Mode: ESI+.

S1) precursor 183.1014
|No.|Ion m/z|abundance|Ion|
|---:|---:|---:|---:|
|1|81.0705|31|C6H9+|
|2|83.0860|23|C6H11+|
|3|93.0704|22|C7H9+ (C3H6O3 lost)|
|4|95.0496|61|C6H7O+ (C4H8O2 lost)|
|5|95.0860|53|C7H11+ (C3H4O3 lost)|
|6|105.0351|100||
|7|109.1027|34||
|8|123.0457|62||
|9|123.0806|28||
|10|125.0599|64|C7H9O2+ (C3H6O lost)|
|11|153.0185|28||
|12|153.0547|56|C8H9O3+ (C2H6 lost)|
|13|155.0703|30|C8H11O3+ (C2H4 lost)|
|14|165.0909|33|C10H13O2+ (H2O lost)|
Result: Likely formula C10H14O3 ([M+H]+, ion C10H15O3+). Estimated probability 0.84. RT = 0.1 min

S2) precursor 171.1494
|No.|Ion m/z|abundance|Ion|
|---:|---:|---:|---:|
|1|83.0506|5||
|2|83.0861|25|C6H11+ (C3H8N2O lost)|
|3|89.0715|75|C3H9N2O+ (C6H10 lost)|
|4|93.0712|6||
|5|95.0869|6||
|6|97.1027|7||
|7|99.0457|5||
|8|107.0858|8|C8H11+ (CH8N2O lost)|
|9|109.1028|6||
|10|111.0456|7||
|11|111.0819|6||
|12|113.0237|8||
|13|135.1185|5||
|14|171.1492|100|C9H19N2O+ (precursor)|
Result: Likely formula C9H18N2O ([M+H]+, ion C9H19N2O+). Estimated probability 0.87. RT = 0.2 min.
Chance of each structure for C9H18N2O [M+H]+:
3-Cyclohexyl-1,1-dimethylurea, CN(C)C(=O)NC1CCCCC1 0.24
1-Cyclohexyl-3-ethylurea, CCNC(=O)NC1CCCCC1 0.05
none of these 0.71

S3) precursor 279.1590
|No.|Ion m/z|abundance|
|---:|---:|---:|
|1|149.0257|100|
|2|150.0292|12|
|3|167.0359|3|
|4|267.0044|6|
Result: Ion formula C16H23O4+; adduct and structure open. This scan alone may not settle the call. Much of the strong signal is not assigned to this ion. RT = 0.2 min

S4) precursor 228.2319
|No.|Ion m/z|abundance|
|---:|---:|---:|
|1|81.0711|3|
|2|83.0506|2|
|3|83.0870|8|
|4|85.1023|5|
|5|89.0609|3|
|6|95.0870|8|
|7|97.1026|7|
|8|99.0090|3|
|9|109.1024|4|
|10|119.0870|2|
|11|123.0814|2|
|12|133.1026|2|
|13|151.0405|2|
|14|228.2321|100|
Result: Ion formula probably C14H30NO+. RT = 0.2 min

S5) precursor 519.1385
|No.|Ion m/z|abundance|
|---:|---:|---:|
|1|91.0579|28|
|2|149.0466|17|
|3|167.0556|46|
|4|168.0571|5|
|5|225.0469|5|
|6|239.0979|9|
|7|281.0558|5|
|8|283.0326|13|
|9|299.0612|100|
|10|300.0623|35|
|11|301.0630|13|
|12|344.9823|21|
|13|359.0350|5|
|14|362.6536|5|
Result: Reads as siloxane background ion. Estimated probability 0.95. RT = 0.3 min

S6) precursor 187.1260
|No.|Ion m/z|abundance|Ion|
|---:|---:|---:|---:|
|1|81.0709|5|C6H9+|
|2|83.0863|27|C6H11+ from *C1CCCCC1|
|3|88.0220|100|C3H6NS+ (C6H13N lost)|
|4|95.0869|10||
|5|99.0450|3||
|6|101.0613|11||
|7|105.0711|4||
|8|109.1025|5||
|9|111.0456|6||
|10|113.0252|4||
|11|127.0399|4||
|12|142.0693|3||
|13|167.0575|14||
|14|187.1262|62|C9H19N2S+ (precursor)|
Result: Likely 3-cyclohexyl-1,1-dimethylthiourea, CN(C)C(=S)NC1CCCCC1 (C9H18N2S, [M+H]+). This scan alone may not settle the call. Estimated probability 0.71. RT = 0.3 min.
Chance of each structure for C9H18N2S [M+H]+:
3-cyclohexyl-1,1-dimethylthiourea, CN(C)C(=S)NC1CCCCC1 0.71
none of these 0.29

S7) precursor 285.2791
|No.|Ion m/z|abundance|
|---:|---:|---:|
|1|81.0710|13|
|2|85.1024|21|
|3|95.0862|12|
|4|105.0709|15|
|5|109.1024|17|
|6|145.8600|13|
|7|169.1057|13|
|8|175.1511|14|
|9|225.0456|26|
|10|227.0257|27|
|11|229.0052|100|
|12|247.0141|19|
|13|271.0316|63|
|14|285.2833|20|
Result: Ion formula probably C18H37O2+. Much of the strong signal is not assigned to this ion. RT = 0.3 min

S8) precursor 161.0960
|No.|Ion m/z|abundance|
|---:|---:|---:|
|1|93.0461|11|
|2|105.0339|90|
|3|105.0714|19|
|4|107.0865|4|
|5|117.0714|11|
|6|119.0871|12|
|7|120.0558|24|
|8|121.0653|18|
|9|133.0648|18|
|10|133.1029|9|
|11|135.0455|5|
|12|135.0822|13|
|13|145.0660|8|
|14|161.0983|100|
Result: Losses from the precursor: C2H4 to 133.0648, C4H8 to 105.0339. Formula candidates: C11H13O+ (34% of fragment height). Assuming C11H13O+: assigned ions: 133.0648 C9H9O+, 121.0653 C8H9O+, 107.0865 C8H11+, 105.0339 C7H5O+. RT = 0.3 min

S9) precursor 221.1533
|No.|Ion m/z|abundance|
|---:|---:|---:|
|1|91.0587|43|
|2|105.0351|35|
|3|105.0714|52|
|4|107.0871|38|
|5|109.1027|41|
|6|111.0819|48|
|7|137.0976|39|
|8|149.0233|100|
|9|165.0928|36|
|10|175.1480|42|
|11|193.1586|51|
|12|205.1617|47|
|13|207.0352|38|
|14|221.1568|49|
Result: Likely formula C14H20O2 ([M+H]+, ion C14H21O2+). Much of the strong signal is not assigned to this ion. RT = 0.3 min

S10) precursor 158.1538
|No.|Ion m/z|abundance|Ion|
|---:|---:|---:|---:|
|1|81.0705|7|C6H9+ (C3H11NO lost)|
|2|83.0504|4||
|3|83.0862|11|C6H11+ (C3H9NO lost)|
|4|85.0294|4||
|5|87.0453|3||
|6|89.0603|11||
|7|95.0871|5||
|8|97.0663|5||
|9|97.1028|7||
|10|102.0918|35|C5H12NO+ (C4H8 lost)|
|11|103.0760|8||
|12|103.0957|3||
|13|131.0510|4||
|14|158.1539|100|C9H20NO+ (precursor)|
Result: Likely formula C9H19NO ([M+H]+, ion C9H20NO+). Estimated probability 0.85. RT = 0.4 min

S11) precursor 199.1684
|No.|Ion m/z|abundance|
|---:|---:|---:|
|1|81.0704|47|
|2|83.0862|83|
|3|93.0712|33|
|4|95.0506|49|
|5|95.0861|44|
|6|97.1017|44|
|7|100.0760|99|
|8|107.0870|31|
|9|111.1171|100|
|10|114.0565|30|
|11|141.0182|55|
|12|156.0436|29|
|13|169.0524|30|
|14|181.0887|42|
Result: Ion formula C12H23O2+; adduct and structure open. RT = 0.4 min

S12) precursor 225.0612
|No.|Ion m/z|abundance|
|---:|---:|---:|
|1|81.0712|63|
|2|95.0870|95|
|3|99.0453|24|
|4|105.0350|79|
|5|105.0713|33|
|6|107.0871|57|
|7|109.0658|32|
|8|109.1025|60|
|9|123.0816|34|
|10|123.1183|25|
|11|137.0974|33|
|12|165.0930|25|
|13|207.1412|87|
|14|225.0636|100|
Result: Not annotated. RT = 0.4 min

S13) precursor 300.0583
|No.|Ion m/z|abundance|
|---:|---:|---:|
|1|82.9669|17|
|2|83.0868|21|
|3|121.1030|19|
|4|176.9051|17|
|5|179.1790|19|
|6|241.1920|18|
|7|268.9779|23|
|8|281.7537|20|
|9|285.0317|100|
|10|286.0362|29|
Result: Reads as siloxane background ion. This scan alone may not settle the call. Estimated probability 0.93. RT = 0.4 min

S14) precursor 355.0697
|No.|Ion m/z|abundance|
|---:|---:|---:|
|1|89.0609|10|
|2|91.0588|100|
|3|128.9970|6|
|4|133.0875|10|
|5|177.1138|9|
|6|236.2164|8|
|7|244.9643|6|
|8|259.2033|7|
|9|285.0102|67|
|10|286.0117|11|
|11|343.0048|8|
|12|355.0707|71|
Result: Reads as siloxane background ion. This scan alone may not settle the call. Estimated probability 0.93. RT = 0.5 min

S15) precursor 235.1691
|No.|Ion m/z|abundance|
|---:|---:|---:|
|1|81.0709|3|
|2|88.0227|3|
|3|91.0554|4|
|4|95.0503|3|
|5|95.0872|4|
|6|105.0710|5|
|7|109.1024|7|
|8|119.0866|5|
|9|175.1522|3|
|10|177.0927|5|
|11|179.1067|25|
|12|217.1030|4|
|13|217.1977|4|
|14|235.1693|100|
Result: Ion formula C15H23O2+; adduct and structure open. This scan alone may not settle the call. RT = 0.5 min

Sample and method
Source: Homo sapiens
Instrument: Q Exactive
Preparation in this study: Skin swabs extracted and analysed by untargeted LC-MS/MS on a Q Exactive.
Sample metadata: material: skin swab
Dataset: MS Person Group 2
Tags: Human skin, metabolomics, meta-metabolimcs
